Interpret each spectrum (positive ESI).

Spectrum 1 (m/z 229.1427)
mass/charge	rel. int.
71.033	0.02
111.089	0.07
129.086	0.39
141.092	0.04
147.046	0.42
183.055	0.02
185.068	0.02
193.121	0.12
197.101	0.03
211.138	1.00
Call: Ion formula probably C12H21O4+. Much of the strong signal is not assigned to this ion. RT 0.3 min.

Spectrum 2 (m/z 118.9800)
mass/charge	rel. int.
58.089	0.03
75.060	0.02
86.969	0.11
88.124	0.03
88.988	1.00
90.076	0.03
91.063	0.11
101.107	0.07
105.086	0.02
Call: Likely inorganic or metal-containing ion. A better scan would help confirm this. RT 0.2 min.

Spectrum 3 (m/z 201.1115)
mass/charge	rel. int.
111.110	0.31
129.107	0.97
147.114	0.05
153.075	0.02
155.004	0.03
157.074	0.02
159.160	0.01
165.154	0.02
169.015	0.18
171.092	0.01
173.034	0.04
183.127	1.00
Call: Ion formula probably C10H17O4+. A better scan would help confirm this. Much of the strong signal is not assigned to this ion. RT 0.3 min.

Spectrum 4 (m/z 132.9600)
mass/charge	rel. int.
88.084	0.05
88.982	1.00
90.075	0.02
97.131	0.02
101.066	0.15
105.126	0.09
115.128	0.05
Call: Likely inorganic or metal-containing ion. A better scan would help confirm this. RT 0.2 min.

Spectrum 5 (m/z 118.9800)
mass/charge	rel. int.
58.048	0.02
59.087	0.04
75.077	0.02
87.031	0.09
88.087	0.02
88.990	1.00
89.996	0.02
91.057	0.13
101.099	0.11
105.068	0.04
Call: Likely inorganic or metal-containing ion. A better scan would help confirm this. RT 0.3 min.

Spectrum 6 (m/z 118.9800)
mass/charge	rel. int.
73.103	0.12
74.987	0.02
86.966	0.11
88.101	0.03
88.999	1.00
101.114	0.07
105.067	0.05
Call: Likely inorganic or metal-containing ion. A better scan would help confirm this. RT 0.3 min.

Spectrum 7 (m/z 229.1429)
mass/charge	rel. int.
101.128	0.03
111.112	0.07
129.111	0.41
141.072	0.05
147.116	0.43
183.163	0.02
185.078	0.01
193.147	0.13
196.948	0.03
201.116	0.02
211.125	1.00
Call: Ion formula probably C12H21O4+. A better scan would help confirm this. Much of the strong signal is not assigned to this ion. RT 0.3 min.

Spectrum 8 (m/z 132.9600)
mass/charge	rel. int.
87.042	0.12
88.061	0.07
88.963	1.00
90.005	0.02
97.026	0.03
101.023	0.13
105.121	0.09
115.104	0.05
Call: Likely inorganic or metal-containing ion. A better scan would help confirm this. RT 0.3 min.

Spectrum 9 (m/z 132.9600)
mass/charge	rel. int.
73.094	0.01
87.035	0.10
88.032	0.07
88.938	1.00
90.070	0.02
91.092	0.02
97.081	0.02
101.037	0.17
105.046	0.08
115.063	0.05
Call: Likely inorganic or metal-containing ion. A better scan would help confirm this. RT 0.3 min.

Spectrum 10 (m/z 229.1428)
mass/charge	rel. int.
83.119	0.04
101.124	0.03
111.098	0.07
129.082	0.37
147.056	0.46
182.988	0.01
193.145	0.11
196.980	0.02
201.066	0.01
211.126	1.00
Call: Ion formula probably C12H21O4+. A better scan would help confirm this. Much of the strong signal is not assigned to this ion. RT 0.2 min.

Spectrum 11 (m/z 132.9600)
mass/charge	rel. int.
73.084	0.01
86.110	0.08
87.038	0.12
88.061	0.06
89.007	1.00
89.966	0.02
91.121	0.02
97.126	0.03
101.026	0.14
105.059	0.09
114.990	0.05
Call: Likely inorganic or metal-containing ion. A better scan would help confirm this. RT 0.3 min.

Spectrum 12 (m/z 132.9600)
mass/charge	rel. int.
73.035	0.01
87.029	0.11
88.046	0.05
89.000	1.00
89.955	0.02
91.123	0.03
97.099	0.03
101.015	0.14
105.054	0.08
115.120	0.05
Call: Likely inorganic or metal-containing ion. A better scan would help confirm this. RT 0.3 min.

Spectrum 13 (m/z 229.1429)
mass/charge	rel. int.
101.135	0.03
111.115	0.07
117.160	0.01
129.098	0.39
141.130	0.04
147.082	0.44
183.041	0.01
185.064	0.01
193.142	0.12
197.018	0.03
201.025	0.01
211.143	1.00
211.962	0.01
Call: Ion formula probably C12H21O4+. A better scan would help confirm this. Much of the strong signal is not assigned to this ion. RT 0.3 min.

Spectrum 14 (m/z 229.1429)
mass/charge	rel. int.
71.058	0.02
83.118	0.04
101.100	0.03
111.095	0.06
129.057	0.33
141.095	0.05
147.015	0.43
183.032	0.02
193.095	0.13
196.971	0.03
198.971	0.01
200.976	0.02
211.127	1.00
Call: Ion formula probably C12H21O4+. A better scan would help confirm this. Much of the strong signal is not assigned to this ion. RT 0.3 min.

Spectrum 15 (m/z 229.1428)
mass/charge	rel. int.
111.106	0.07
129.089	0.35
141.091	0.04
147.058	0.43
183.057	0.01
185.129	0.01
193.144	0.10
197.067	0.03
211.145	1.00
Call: Ion formula probably C12H21O4+. A better scan would help confirm this. Much of the strong signal is not assigned to this ion. RT 0.3 min.

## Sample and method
Organism or sample type: Homo sapiens
Mass spectrometer: LTQ Orbitrap Velos (Thermo Scientific)
Material: maternal plasma
Study: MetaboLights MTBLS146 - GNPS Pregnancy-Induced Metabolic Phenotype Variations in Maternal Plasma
Keywords: Homo sapiens
